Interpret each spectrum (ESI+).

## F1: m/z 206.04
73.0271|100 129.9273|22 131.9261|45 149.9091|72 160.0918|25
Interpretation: Likely inorganic or metal-containing ion. A better scan would help confirm this. (p = 0.78). Eluted at 1176 s.

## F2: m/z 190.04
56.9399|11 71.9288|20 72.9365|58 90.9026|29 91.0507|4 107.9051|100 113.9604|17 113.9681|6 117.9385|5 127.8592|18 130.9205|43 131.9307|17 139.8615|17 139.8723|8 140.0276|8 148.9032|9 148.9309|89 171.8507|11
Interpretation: Likely inorganic or metal-containing ion. (p = 0.80). Eluted at 1176 s.

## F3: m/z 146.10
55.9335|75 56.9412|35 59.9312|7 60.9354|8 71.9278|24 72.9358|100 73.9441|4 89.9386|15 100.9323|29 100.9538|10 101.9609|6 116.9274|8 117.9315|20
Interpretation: Likely inorganic or metal-containing ion. (p = 0.80). Eluted at 1174 s.

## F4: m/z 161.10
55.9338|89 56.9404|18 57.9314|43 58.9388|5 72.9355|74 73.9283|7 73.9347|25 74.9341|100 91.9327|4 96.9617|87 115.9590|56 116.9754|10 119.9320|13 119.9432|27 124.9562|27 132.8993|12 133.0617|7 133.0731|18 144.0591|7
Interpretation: Likely inorganic or metal-containing ion. (p = 0.80). Eluted at 1175 s.

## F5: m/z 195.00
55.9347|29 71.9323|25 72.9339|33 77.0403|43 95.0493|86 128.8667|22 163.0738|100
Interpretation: Likely inorganic or metal-containing ion. A better scan would help confirm this. (p = 0.78). Eluted at 1175 s.

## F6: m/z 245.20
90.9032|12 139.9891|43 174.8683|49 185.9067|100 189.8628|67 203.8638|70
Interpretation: Likely inorganic or metal-containing ion. A better scan would help confirm this. (p = 0.78). Eluted at 1175 s.

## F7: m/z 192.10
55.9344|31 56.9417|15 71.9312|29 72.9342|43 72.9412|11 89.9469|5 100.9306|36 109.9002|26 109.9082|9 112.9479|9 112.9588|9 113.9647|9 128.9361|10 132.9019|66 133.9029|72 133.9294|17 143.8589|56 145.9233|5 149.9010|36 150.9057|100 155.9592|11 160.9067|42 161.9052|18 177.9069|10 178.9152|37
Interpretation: Likely inorganic or metal-containing ion. A better scan would help confirm this. (p = 0.78). Eluted at 1177 s.

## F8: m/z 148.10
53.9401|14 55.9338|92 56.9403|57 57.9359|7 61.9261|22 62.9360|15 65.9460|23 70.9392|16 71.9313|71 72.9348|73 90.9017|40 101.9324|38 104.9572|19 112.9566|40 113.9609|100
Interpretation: Likely inorganic or metal-containing ion. (p = 0.80). Eluted at 1177 s.

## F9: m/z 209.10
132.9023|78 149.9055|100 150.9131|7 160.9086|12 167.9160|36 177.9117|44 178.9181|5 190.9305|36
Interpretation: Likely inorganic or metal-containing ion. (p = 0.80). Eluted at 1175 s.

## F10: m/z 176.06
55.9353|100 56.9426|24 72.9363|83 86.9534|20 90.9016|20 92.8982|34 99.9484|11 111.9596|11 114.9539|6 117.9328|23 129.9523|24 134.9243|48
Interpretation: Likely inorganic or metal-containing ion. (p = 0.80). Eluted at 1176 s.

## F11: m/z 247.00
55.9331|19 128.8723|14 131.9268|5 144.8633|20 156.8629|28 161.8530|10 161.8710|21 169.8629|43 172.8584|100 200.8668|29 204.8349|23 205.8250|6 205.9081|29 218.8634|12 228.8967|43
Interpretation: Likely inorganic or metal-containing ion. A better scan would help confirm this. (p = 0.78). Eluted at 1176 s.

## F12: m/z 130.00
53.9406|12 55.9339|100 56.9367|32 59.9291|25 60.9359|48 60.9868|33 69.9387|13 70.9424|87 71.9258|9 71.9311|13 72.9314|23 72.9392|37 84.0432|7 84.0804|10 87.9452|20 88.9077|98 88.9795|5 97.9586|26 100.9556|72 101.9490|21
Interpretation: Likely inorganic or metal-containing ion. (p = 0.80). Eluted at 1175 s.

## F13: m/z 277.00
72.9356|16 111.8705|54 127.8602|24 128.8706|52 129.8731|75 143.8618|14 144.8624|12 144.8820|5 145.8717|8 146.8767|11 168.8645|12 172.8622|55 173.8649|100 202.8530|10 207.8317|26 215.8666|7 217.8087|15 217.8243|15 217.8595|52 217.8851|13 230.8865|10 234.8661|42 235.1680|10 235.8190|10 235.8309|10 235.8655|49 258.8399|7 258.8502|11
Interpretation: Likely inorganic or metal-containing ion. A better scan would help confirm this. (p = 0.78). Eluted at 1175 s.

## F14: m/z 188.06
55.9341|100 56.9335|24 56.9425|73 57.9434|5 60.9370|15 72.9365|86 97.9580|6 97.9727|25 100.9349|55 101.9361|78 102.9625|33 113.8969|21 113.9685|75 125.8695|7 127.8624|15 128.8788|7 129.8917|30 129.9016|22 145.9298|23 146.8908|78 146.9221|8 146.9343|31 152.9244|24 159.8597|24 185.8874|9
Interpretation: Likely inorganic or metal-containing ion. A better scan would help confirm this. (p = 0.78). Eluted at 1176 s.

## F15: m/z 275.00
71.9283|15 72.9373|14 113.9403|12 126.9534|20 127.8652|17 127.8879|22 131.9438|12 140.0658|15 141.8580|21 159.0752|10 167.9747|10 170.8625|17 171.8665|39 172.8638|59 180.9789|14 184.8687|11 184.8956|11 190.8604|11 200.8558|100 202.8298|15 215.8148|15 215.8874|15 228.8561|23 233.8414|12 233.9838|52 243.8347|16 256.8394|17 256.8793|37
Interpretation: Likely inorganic or metal-containing ion. A better scan would help confirm this. (p = 0.78). Eluted at 1176 s.

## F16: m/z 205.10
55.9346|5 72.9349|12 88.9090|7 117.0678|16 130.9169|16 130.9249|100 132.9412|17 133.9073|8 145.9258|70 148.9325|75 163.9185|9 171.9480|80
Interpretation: Likely inorganic or metal-containing ion. A better scan would help confirm this. (p = 0.78). Eluted at 1175 s.

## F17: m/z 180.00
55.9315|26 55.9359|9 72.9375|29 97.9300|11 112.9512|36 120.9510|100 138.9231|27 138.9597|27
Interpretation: Likely inorganic or metal-containing ion. A better scan would help confirm this. (p = 0.78). Eluted at 1175 s.

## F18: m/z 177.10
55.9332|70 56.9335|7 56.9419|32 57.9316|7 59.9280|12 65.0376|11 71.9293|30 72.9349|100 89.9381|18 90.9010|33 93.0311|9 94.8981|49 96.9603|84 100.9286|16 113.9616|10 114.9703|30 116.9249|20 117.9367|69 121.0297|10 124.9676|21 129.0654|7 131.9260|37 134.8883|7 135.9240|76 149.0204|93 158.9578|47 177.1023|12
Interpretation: Likely inorganic or metal-containing ion. A better scan would help confirm this. (p = 0.78). Eluted at 1175 s.

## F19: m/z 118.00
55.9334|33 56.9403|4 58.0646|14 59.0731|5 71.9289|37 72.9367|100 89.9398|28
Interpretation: Likely inorganic or metal-containing ion. (p = 0.80). Eluted at 1175 s.

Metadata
Species: Mus musculus
Acquired on: ABI Sciex 5600 TripleTOF
Treatment: none (chow diet)
Genotype: wild type
Material: serum
Sample: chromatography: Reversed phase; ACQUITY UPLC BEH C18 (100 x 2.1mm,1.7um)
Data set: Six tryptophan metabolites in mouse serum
